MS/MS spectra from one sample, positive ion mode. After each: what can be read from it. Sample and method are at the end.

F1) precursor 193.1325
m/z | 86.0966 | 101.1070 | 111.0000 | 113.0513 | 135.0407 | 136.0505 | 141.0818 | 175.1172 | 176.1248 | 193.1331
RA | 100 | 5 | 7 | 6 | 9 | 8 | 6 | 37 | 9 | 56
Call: Low-mass fragments fit 101.1070 C5H13N2+, 86.0966 C5H12N+. Commonly read as 86.0966 (leucine or isoleucine immonium), though other structures fit. Formula: undetermined. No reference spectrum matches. Elutes at 99 s.

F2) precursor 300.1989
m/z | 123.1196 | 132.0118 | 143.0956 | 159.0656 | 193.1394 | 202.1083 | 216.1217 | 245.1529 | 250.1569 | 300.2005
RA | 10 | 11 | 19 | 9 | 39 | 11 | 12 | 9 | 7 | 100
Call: Formula: undetermined. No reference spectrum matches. Elutes at 119 s.

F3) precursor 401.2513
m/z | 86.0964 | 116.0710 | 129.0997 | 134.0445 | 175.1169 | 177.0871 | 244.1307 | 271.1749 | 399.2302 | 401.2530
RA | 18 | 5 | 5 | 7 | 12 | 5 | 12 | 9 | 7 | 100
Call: Low-mass fragments fit 116.0710 C5H10NO2+, 86.0964 C5H12N+. Commonly read as 86.0964 (leucine or isoleucine immonium), though other structures fit. Formula: undetermined. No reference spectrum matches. Elutes at 111 s.

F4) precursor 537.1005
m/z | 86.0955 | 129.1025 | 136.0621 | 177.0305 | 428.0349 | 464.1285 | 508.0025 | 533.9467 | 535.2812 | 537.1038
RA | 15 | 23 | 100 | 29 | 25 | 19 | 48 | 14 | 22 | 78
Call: Formula: undetermined. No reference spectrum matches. Elutes at 108 s.

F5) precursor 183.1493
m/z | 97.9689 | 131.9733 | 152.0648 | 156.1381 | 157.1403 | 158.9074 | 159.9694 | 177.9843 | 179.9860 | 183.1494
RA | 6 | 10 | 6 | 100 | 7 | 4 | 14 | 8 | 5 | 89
assignment | - | - | - | C9H18NO+ (HCN lost) | - | - | - | - | - | precursor
Call: Ion C10H19N2O+, likely [M+H]+ of C10H18N2O; structure open. Elutes at 151 s.

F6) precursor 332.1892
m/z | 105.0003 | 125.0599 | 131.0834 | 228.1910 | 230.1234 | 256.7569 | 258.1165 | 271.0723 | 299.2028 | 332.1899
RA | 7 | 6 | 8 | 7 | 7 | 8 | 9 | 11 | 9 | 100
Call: Formula: undetermined. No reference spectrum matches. Elutes at 173 s.

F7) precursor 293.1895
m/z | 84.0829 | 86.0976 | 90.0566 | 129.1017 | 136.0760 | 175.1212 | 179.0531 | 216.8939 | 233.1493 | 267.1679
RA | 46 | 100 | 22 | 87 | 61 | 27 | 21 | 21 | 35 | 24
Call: Formula: undetermined. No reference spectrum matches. Elutes at 108 s.

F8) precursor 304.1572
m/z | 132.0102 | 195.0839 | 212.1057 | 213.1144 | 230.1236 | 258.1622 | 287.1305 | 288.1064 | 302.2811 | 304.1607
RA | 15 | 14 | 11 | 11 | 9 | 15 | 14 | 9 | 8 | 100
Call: Mass differences fit NH3 to 287.1305. Formula: undetermined. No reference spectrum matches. Elutes at 151 s.

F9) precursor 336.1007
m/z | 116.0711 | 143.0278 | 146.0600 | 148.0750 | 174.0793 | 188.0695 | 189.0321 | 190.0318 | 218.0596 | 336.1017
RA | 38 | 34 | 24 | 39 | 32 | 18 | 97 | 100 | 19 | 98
assignment | C5H10NO2+ | C5H7N2OS+ (C10H11NO3 lost) | C9H8NO+ (C6H10N2O3S lost) | C9H10NO+ (C6H8N2O3S lost) | C10H10N2O+• | - | - | C10H8NOS+ (C5H10N2O3 lost) | C7H12N3O3S+ (C8H6O lost) | precursor
Call: Ion C15H18N3O4S+, likely [M+H]+ of C15H17N3O4S; structure open. Elutes at 117 s.
Chance of each structure for C15H17N3O4S [M+H]+: O=C(O)CNC(=O)C1CSC(Cc2c[nH]c3ccc(O)cc23)N1 (in silico) 23%; other 77%

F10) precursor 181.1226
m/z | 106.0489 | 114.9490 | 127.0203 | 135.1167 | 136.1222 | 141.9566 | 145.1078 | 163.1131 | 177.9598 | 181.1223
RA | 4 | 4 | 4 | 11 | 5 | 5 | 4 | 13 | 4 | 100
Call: Ion C11H17O2+, likely [M+H]+ of C11H16O2; structure open. Elutes at 176 s.

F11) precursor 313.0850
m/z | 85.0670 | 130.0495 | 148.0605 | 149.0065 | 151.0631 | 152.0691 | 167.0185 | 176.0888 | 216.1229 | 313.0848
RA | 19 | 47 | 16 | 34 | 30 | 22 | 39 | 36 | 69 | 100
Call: Low-mass fragments fit 130.0495 C5H8NO3+. Formula: undetermined. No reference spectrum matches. Elutes at 113 s.

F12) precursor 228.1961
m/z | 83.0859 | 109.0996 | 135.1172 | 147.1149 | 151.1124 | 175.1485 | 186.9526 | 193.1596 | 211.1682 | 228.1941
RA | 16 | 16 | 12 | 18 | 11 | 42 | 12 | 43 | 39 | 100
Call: Mass differences fit H2O + NH3 to 193.1596. Low-mass fragments fit 83.0859 C6H11+. Formula: undetermined. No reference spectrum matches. Elutes at 179 s.

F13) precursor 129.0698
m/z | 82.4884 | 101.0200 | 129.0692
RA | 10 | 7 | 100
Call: Ion formula probably C10H9+. A better scan would help confirm this. Elutes at 159 s.

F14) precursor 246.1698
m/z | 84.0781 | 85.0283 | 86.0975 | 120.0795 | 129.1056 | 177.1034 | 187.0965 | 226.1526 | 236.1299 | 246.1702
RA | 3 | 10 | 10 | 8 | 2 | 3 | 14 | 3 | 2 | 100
assignment | - | C4H5O2+ (C8H19NO2 lost) | C5H12N+ (C7H12O4 lost) | - | - | - | C9H15O4+ (C3H9N lost) | - | - | precursor
Call: Ion formula probably C12H24NO4+. Elutes at 114 s.

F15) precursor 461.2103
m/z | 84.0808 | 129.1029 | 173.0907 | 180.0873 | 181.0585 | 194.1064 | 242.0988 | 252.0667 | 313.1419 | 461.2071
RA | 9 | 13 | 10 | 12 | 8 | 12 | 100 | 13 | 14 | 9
assignment | C5H10N+ | C6H13N2O+ | C5H14N2NaO3+ | C6H14NO5+ | C6H10N2NaO3+ | - | - | C15H10NO3+ | - | precursor
Call: Ion formula probably C18H34N2NaO10+. This ion alone may not settle the call. Elutes at 103 s.

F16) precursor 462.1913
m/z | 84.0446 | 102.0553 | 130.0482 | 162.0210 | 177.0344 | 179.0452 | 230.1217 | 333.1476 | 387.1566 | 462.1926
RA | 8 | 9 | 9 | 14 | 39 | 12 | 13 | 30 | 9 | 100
assignment | C4H6NO+ | C4H8NO2+ | - | - | - | C8H7N2O3+ | C11H20NO2S+ | C14H25N2O5S+ (C5H7NO3 lost) | - | precursor
Call: Ion formula probably C19H32N3O8S+. Elutes at 139 s.

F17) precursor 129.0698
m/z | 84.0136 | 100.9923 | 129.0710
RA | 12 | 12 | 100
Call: The ion is C10H9+. A better scan would help confirm this. Elutes at 158 s.

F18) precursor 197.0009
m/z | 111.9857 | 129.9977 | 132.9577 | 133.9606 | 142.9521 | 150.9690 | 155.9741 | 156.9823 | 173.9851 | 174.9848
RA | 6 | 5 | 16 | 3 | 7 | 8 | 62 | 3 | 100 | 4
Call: Reads as inorganic or metal-containing ion. Elutes at 90 s.

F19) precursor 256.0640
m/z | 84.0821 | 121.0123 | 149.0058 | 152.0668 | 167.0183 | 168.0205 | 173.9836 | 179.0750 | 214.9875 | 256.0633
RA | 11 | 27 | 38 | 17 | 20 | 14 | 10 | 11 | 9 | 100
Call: Ion formula probably C11H14NO4S+. Elutes at 101 s.

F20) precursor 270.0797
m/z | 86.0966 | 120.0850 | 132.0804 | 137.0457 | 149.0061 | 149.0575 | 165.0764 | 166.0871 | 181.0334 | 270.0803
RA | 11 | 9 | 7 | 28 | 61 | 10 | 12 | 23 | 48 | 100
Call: Ion formula probably C12H16NO4S+. Elutes at 112 s.

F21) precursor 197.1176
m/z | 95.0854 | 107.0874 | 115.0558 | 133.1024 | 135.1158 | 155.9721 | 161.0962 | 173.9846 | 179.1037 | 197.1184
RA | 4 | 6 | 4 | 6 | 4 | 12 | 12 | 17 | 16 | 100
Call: The ion is C11H17O3+. A better scan would help confirm this. Elutes at 137 s.

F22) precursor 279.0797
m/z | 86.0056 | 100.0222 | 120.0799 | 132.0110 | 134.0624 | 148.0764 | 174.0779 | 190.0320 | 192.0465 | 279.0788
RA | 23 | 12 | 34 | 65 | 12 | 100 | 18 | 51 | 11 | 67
assignment | C3H4NS+ (C10H11NO3 lost) | C4H6NS+ (C9H9NO3 lost) | - | C4H6NO2S+ (C9H9NO lost) | - | C9H10NO+ (C4H5NO2S lost) | - | C10H8NOS+ (C3H7NO2 lost) | - | precursor
Call: Tentatively O=C(O)C1CSC(Cc2c[nH]c3ccc(O)cc23)N1 (C13H14N2O3S, [M+H]+). A better scan would help confirm this. Elutes at 111 s.
Chance of each structure for C13H14N2O3S [M+H]+: O=C(O)C1CSC(Cc2c[nH]c3ccc(O)cc23)N1 65%; other 35%

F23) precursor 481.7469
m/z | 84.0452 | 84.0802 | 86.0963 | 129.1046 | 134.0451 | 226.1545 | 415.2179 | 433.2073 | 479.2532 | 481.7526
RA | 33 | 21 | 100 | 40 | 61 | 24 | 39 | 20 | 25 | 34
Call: Low-mass fragments fit 86.0963 C5H12N+, 84.0802 C5H10N+, 84.0452 C4H6NO+. Commonly read as 86.0963 (leucine or isoleucine immonium), 84.0802 (lysine or pipecolate immonium), 84.0452 (glutamate or glutamine fragment), though other structures fit. Formula: undetermined. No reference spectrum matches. Elutes at 127 s.

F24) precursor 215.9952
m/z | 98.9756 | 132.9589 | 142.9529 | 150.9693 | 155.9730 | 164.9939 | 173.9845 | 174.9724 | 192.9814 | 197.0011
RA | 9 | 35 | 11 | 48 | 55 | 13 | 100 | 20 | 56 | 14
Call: Reads as inorganic or metal-containing ion. Elutes at 87 s.

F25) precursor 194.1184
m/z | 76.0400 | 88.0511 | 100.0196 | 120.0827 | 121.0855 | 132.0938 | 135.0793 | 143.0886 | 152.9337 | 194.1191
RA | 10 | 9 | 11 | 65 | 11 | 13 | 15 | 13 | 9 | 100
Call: The ion is C11H16NO2+. A better scan would help confirm this. Elutes at 124 s.

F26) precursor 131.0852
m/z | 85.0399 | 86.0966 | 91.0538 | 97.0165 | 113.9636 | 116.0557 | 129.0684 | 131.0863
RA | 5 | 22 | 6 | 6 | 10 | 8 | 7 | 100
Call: Low-mass fragments fit 91.0538 C7H7+. Commonly read as 91.0538 (benzyl or tropylium), though other structures fit. Formula: undetermined. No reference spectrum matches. Elutes at 147 s.

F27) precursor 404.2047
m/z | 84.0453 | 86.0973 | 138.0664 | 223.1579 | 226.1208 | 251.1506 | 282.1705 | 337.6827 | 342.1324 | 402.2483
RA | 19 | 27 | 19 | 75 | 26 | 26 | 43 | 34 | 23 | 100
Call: Low-mass fragments fit 138.0664 C6H8N3O+, 86.0973 C5H12N+, 84.0453 C4H6NO+. Commonly read as 86.0973 (leucine or isoleucine immonium), 84.0453 (glutamate or glutamine fragment), though other structures fit. Formula: undetermined. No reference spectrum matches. Elutes at 109 s.

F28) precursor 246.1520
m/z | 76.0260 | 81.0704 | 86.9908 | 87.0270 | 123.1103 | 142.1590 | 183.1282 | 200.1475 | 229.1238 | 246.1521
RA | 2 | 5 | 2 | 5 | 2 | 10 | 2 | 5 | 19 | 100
assignment | - | C6H9+ (C6H15NO2S lost) | C3H3OS+ (C9H21NO lost) | C4H7S+ (C8H17NO2 lost) | - | C9H20N+ (C3H4O2S lost) | - | C11H22NS+ (CH2O2 lost) | - | precursor
Call: Ion C12H24NO2S+, likely [M+H]+ of C12H23NO2S; structure open. A better scan would help confirm this. Elutes at 168 s.

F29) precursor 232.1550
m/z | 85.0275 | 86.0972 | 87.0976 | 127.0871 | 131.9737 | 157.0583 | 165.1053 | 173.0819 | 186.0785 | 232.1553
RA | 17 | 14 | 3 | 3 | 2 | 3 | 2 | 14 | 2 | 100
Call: The ion is C11H22NO4+. Elutes at 102 s.

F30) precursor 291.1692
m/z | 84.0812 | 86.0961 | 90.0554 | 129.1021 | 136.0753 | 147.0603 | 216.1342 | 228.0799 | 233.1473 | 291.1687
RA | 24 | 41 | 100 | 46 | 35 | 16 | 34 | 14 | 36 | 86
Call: Low-mass fragments fit 90.0554 C3H8NO2+, 86.0961 C5H12N+, 84.0812 C5H10N+. Commonly read as 86.0961 (leucine or isoleucine immonium), 84.0812 (lysine or pipecolate immonium), though other structures fit. Formula candidates: C16H23N2O3+ 0.09. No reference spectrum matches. Elutes at 108 s.

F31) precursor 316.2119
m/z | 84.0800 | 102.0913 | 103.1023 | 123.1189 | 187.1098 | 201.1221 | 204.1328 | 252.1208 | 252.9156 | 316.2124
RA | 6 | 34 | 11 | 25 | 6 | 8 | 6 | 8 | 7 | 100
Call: Ion formula probably C16H30NO5+. A better scan would help confirm this. Elutes at 118 s.

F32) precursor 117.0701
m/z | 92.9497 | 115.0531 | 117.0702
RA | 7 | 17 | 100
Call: Ion formula probably C9H9+. A better scan would help confirm this. Elutes at 160 s.

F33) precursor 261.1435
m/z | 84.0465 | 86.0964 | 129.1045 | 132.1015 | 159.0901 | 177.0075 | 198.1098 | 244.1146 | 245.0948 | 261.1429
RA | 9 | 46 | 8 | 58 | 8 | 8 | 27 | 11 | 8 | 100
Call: Mass differences fit C5H7NO3 to 132.1015. Low-mass fragments fit 86.0964 C5H12N+. Commonly read as 86.0964 (leucine or isoleucine immonium), though other structures fit. Formula: undetermined. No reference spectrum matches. Elutes at 109 s.

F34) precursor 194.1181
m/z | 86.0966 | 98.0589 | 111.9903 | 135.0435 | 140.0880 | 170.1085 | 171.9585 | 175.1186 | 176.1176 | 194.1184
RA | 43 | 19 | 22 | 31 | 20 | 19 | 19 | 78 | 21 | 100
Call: Ion formula probably C11H16NO2+. Elutes at 97 s.

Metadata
Source: Mus musculus
Instrument: maXis
Data set: CalTech murine model autism study
